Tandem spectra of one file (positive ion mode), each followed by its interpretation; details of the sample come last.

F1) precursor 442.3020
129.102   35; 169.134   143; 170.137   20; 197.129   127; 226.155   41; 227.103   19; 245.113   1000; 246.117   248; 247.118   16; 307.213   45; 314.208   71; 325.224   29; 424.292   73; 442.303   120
Formula candidates: C21H40N5O5+ (score 0.79, explains 73%). The first would be C21H39N5O5 as [M+H]+. Assuming C21H40N5O5+: main product ions: 424.292 C21H38N5O4+, 314.208 C15H28N3O4+, 307.213 C16H27N4O2+, 245.113 C10H17N2O5+, 226.155 C11H20N3O2+, 197.129 C10H17N2O2+, 169.134 C9H17N2O+. RT = 0.6 min

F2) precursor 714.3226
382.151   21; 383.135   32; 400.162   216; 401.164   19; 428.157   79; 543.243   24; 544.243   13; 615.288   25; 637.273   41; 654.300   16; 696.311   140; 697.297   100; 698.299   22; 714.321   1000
Best ion formula, uncertain: C35H45N7NaO8+. RT = 0.8 min.
Fragment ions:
- m/z 383.135 C19H19N4O5+
- m/z 543.243 C25H36N4NaO8+ (C10H9N3 lost)
- m/z 637.273 C33H38N6NaO6+ (C2H7NO2 lost)
- m/z 654.300 C33H41N7NaO6+ (C2H4O2 lost)
- m/z 696.311 C35H43N7NaO7+ (H2O lost)
- m/z 697.297 C35H42N6NaO8+ (NH3 lost)
- m/z 714.321 C35H45N7NaO8+ precursor

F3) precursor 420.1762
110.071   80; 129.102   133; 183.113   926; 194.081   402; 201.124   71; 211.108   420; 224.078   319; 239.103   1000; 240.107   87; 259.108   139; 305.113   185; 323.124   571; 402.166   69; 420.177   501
Ion C20H26N3O7+, likely [M+H]+ of C20H25N3O7; structure open. RT = 0.9 min.
Fragment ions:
- m/z 110.071 C5H8N3+
- m/z 183.113 C9H15N2O2+
- m/z 194.081 C10H12NO3+
- m/z 201.124 C9H17N2O3+
- m/z 211.108 C10H15N2O3+
- m/z 239.103 C11H15N2O4+ (C9H11NO3 lost)
- m/z 259.108 C14H15N2O3+ (C6H11NO4 lost)
- m/z 305.113 C15H17N2O5+ (C5H9NO2 lost)
- m/z 323.124 C15H19N2O6+ (C5H7NO lost)
- m/z 402.166 C20H24N3O6+ (H2O lost)
- m/z 420.177 C20H26N3O7+ precursor

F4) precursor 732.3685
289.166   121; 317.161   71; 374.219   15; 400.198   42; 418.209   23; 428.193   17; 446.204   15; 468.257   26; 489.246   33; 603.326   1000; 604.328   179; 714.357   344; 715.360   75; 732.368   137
Mass differences fit H2O to 714.357, C5H7NO3 to 603.326. RT = 1.0 min

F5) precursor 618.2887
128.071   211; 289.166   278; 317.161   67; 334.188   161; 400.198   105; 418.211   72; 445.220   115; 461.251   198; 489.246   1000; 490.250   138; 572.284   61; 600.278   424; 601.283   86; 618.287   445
Ion C28H40N7O9+, likely [M+H]+ of C28H39N7O9; structure open. RT = 1.0 min.
Fragment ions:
- m/z 128.071 C6H10NO2+
- m/z 289.166 C15H21N4O2+
- m/z 334.188 C16H24N5O3+
- m/z 489.246 C23H33N6O6+ (C5H7NO3 lost)
- m/z 572.284 C27H38N7O7+ (CH2O2 lost)
- m/z 600.278 C28H38N7O8+ (H2O lost)
- m/z 618.287 C28H40N7O9+ precursor

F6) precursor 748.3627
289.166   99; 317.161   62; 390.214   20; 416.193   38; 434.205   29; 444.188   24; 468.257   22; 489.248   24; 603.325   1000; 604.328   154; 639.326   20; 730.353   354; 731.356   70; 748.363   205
Best ion formula, uncertain: C33H50N9O11+. Another ion of the same compound would help confirm this. RT = 1.0 min.
Fragment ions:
- m/z 289.166 C15H21N4O2+
- m/z 317.161 C16H21N4O3+
- m/z 730.353 C33H48N9O10+ (H2O lost)
- m/z 748.363 C33H50N9O11+ precursor

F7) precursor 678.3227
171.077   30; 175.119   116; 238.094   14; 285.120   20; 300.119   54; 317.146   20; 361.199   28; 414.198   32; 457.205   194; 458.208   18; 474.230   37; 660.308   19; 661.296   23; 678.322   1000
Mass differences fit NH3 to 661.296. Fragments with one fitting formula: 171.077 C7H11N2O3+. RT = 1.1 min

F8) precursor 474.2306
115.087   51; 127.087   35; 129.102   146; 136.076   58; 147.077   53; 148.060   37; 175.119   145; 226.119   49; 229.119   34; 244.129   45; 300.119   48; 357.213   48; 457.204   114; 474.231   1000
Ion C18H32N7O8+, likely [M+H]+ of C18H31N7O8; structure open. RT = 1.1 min.
Fragment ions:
- m/z 115.087 C5H11N2O+
- m/z 127.087 C6H11N2O+
- m/z 136.076 C8H10NO+
- m/z 147.077 C5H11N2O3+
- m/z 148.060 C5H10NO4+
- m/z 175.119 C6H15N4O2+
- m/z 226.119 C10H16N3O3+
- m/z 229.119 C10H17N2O4+
- m/z 244.129 C10H18N3O4+
- m/z 300.119 C12H18N3O6+ (C6H14N4O2 lost)
- m/z 357.213 C16H29N4O5+ (C2H3N3O3 lost)
- m/z 457.204 C18H29N6O8+ (NH3 lost)
- m/z 474.231 C18H32N7O8+ precursor

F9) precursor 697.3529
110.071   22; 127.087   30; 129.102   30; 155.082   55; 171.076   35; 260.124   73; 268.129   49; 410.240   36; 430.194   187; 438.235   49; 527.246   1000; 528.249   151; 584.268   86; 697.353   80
Ion C30H49N8O11+, likely [M+H]+ of C30H48N8O11; structure open. Likely class: Polypeptides. RT = 1.7 min.
Fragment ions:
- m/z 155.082 C7H11N2O2+
- m/z 260.124 C10H18N3O5+
- m/z 268.129 C12H18N3O4+
- m/z 430.194 C17H28N5O8+
- m/z 527.246 C22H35N6O9+ (C8H14N2O2 lost)
- m/z 584.268 C24H38N7O10+ (C6H11NO lost)
- m/z 697.353 C30H49N8O11+ precursor

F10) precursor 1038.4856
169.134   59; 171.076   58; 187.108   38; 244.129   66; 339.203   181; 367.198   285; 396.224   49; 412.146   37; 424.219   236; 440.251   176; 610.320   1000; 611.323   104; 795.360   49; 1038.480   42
Fragments with one fitting formula: 171.076 C7H11N2O3+, 169.134 C9H17N2O+. RT = 1.8 min

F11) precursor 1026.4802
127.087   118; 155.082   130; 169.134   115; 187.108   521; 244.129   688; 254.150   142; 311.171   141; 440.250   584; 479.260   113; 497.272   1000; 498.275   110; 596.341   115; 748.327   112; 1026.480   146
Fragments with one fitting formula: 169.134 C9H17N2O+, 155.082 C7H11N2O2+, 127.087 C6H11N2O+. RT = 2.2 min

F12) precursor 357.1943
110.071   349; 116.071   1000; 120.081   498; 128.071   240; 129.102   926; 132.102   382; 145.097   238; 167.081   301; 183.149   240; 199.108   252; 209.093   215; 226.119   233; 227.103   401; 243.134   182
Fragments with one fitting formula: 167.081 C8H11N2O2+, 145.097 C6H13N2O2+, 132.102 C6H14NO2+, 128.071 C6H10NO2+, 120.081 C8H10N+, 116.071 C5H10NO2+, 110.071 C5H8N3+. Often a marker: 120.081 (phenylalanine immonium), 110.071 (histidine immonium); isomers are possible. Formula candidates: C17H30N2O4P+ (score 0.23, explains 83%). RT = 2.3 min

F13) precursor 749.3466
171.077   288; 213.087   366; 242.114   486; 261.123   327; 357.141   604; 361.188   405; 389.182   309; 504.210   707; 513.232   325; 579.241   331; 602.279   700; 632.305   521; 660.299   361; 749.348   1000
Ion C33H49N8O12+, likely [M+H]+ of C33H48N8O12; structure open. RT = 2.3 min.
Fragment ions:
- m/z 171.077 C7H11N2O3+
- m/z 213.087 C9H13N2O4+
- m/z 242.114 C10H16N3O4+
- m/z 261.123 C14H17N2O3+
- m/z 579.241 C25H35N6O10+ (C8H14N2O2 lost)
- m/z 602.279 C24H40N7O11+ (C9H9NO lost)
- m/z 632.305 C29H42N7O9+ (C4H7NO3 lost)
- m/z 660.299 C30H42N7O10+ (C3H7NO2 lost)
- m/z 749.348 C33H49N8O12+ precursor

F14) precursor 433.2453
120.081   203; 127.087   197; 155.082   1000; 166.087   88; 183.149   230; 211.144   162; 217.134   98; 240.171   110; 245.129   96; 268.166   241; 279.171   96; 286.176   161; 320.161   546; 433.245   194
Best ion formula, uncertain: C22H33N4O5+. Another ion of the same compound would help confirm this. RT = 3.0 min.
Fragment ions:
- m/z 120.081 C8H10N+
- m/z 127.087 C6H11N2O+
- m/z 155.082 C7H11N2O2+
- m/z 166.087 C9H12NO2+
- m/z 183.149 C10H19N2O+
- m/z 211.144 C11H19N2O2+
- m/z 217.134 C13H17N2O+
- m/z 240.171 C12H22N3O2+ (C10H11NO3 lost)
- m/z 245.129 C14H17N2O2+ (C8H16N2O3 lost)
- m/z 268.166 C13H22N3O3+ (C9H11NO2 lost)
- m/z 279.171 C15H23N2O3+ (C7H10N2O2 lost)
- m/z 286.176 C13H24N3O4+ (C9H9NO lost)
- m/z 320.161 C16H22N3O4+ (C6H11NO lost)
- m/z 433.245 C22H33N4O5+ precursor

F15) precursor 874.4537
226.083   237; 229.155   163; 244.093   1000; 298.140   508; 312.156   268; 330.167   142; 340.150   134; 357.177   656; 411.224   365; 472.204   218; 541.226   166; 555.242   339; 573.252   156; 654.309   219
Not annotated. RT = 3.0 min

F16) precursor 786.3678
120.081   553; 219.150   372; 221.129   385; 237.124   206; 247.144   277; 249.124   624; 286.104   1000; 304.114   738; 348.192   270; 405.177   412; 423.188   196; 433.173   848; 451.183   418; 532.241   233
Fragments with one fitting formula: 120.081 C8H10N+. Often a marker: 120.081 (phenylalanine immonium); isomers are possible. RT = 3.5 min

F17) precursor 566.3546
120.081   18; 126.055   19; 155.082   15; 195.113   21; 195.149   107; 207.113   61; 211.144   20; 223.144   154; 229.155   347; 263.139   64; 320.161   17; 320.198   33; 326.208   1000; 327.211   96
Not annotated. RT = 3.8 min

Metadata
Organism: Rhodococcus sp. OK270
Mass spectrometer: Q Exactive
Preparation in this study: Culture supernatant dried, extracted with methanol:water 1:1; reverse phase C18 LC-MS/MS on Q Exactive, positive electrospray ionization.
Sample: medium: R2A; extract: methanol-water (1:1); method: C18 reverse phase, positive mode, Q Exactive; strain: Rhodococcus sp. OK270; material: culture supernatant
Title: Populus trees 153 microbial isolates
